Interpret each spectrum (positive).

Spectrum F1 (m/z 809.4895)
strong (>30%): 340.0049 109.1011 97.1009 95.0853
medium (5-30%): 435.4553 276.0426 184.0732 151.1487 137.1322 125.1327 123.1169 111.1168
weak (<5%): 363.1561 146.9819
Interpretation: Low-mass fragments fit 151.1487 C11H19+, 137.1322 C10H17+, 125.1327 C9H17+, 123.1169 C9H15+, 111.1168 C8H15+, 109.1011 C8H13+, 97.1009 C7H13+, 95.0853 C7H11+. Formula: undetermined. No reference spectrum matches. RT = 4038 s

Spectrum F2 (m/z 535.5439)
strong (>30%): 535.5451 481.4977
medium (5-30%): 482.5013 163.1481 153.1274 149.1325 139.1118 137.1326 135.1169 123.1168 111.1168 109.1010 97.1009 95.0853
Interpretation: Reads as inorganic or metal-containing ion. A better scan would help confirm this. Estimated probability 0.78. RT = 4045 s

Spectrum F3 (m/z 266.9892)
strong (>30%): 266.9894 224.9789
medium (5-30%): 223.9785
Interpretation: Reads as inorganic or metal-containing ion. Estimated probability 0.80. RT = 4050 s

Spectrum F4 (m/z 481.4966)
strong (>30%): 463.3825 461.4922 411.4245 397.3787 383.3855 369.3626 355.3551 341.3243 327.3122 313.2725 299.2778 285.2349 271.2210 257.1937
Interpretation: Best ion formula, uncertain: C32H65O2+. A better scan would help confirm this. Much of the strong signal is not assigned to this ion. RT = 4055 s

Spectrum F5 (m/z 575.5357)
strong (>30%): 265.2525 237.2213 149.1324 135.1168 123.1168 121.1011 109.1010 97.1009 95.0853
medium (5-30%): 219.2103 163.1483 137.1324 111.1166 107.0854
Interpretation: Low-mass fragments fit 163.1483 C12H19+, 149.1324 C11H17+, 137.1324 C10H17+, 135.1168 C10H15+, 123.1168 C9H15+, 121.1011 C9H13+, 111.1166 C8H15+, 109.1010 C8H13+, 107.0854 C8H11+, 97.1009 C7H13+, 95.0853 C7H11+. Ranked ion formulas (unconfirmed): C33H71N2O5+ (100% of fragment height). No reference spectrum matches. RT = 4055 s

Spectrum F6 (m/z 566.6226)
strong (>30%): 566.6239 [C38H80NO+ (precursor)] 300.3264 [C19H42NO+]
medium (5-30%): 547.6012 536.5762 [C36H74NO+] 370.3684 352.3578 310.3474 [C21H44N+] 310.3102 297.3359 296.3320 [C20H42N+] 282.3156 [C19H40N+] 267.2683 [C18H35O+] 97.1012 [C7H13+]
weak (<5%): 282.2791
Interpretation: Best ion formula, uncertain: C38H80NO+. A better scan would help confirm this. Estimated probability 0.75. RT = 4065 s

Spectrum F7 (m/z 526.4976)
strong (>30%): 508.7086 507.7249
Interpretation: Reads as inorganic or metal-containing ion. A better scan would help confirm this. Estimated probability 0.62. RT = 4077 s

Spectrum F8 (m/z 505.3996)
strong (>30%): 345.9014 302.7869 274.7462 159.0669 [C10H9NO+•] 159.0625 149.1310 123.9931 123.1169 [C9H15+] 111.1158 [C8H15+] 109.1011 [C8H13+] 107.9271 102.8879 97.1007 [C7H13+] 95.0859 [C7H11+]
Interpretation: Best ion formula, uncertain: C30H53N2O4+. Estimated probability 0.61. RT = 4080 s

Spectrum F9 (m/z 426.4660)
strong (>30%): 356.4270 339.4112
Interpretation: Composition C28H60NO+; not identified further. A better scan would help confirm this. RT = 4091 s

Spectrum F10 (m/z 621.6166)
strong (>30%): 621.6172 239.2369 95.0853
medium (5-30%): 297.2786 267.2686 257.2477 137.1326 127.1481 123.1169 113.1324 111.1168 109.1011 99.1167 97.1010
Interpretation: Ranked ion formulas (unconfirmed): C41H81O3+ (93% of fragment height). Top candidate: [M+H]+ of C41H80O3. If C41H81O3+: assigned ions: 297.2786 C19H37O2+, 267.2686 C18H35O+, 257.2477 C16H33O2+, 239.2369 C16H31O+, 137.1326 C10H17+, 127.1481 C9H19+, 123.1169 C9H15+, 113.1324 C8H17+, 111.1168 C8H15+, 109.1011 C8H13+, 99.1167 C7H15+, 97.1010 C7H13+, 95.0853 C7H11+. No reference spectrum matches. RT = 4091 s

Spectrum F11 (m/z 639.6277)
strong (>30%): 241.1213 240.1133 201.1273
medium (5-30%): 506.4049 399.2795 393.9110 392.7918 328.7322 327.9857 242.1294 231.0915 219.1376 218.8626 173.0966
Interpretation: Ranked ion formulas (unconfirmed): C41H83O4+ (38% of fragment height). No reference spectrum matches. RT = 4092 s

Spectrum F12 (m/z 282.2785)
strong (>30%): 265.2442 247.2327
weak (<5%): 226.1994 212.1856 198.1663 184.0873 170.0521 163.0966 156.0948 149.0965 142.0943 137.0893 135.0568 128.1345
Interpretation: Best ion formula, uncertain: C18H36NO+. Much of the strong signal is not assigned to this ion. RT = 4107 s

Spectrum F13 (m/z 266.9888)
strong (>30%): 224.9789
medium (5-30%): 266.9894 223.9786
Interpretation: Reads as inorganic or metal-containing ion. Estimated probability 0.80. RT = 4110 s

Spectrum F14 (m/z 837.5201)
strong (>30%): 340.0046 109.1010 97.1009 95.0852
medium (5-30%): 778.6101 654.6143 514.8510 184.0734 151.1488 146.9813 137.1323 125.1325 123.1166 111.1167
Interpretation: Low-mass fragments fit 151.1488 C11H19+, 137.1323 C10H17+, 125.1325 C9H17+, 123.1166 C9H15+, 111.1167 C8H15+, 109.1010 C8H13+, 97.1009 C7H13+, 95.0852 C7H11+. Formula: undetermined. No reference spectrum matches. RT = 4113 s

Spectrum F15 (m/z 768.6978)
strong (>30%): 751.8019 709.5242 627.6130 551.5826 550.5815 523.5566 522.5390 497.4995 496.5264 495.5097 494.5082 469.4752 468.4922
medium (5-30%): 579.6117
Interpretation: Best ion formula, uncertain: C47H92NO6+. The selected precursor is its M+2 isotope peak. RT = 4121 s

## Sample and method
Sample origin: Homo sapiens
Mass spectrometer: LTQ Orbitrap Velos
Sample: treatment: MERS-CoV delta4b mutant infection; time: 7 hours; method: lipidomics, positive mode; material: Calu-3 2B4 cells
Study: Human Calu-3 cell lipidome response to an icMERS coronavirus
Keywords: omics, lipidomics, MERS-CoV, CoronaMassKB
